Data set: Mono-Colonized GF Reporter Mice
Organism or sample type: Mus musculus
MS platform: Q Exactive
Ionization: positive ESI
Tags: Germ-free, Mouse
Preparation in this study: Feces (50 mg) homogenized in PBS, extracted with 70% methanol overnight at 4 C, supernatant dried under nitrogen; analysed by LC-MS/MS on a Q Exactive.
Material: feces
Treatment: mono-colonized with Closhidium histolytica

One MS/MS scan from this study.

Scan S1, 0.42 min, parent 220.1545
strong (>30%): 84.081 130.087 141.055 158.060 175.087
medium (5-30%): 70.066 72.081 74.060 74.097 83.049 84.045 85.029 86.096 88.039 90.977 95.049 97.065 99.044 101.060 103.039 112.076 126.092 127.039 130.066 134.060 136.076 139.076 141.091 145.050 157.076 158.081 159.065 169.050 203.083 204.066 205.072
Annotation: Ion C10H22NO4+, likely [M+H]+ of C10H21NO4; structure open.
Peaks:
70.066 C4H8N+
72.081 C4H10N+
74.060 C3H8NO+
74.097 C4H12N+
83.049 C5H7O+
84.045 C4H6NO+
84.081 C5H10N+
85.029 C4H5O2+
86.096 C5H12N+
88.039 C3H6NO2+
95.049 C6H7O+
97.065 C6H9O+
99.044 C5H7O2+
101.060 C5H9O2+
103.039 C4H7O3+
112.076 C6H10NO+
126.092 C7H12NO+ (C3H10O3 lost)
130.087 C6H12NO2+ (C4H10O2 lost)
136.076 C8H10NO+ (C2H12O3 lost)
139.076 C8H11O2+ (C2H11NO2 lost)
141.091 C8H13O2+ (C2H9NO2 lost)
158.081 C7H12NO3+ (C3H10O lost)
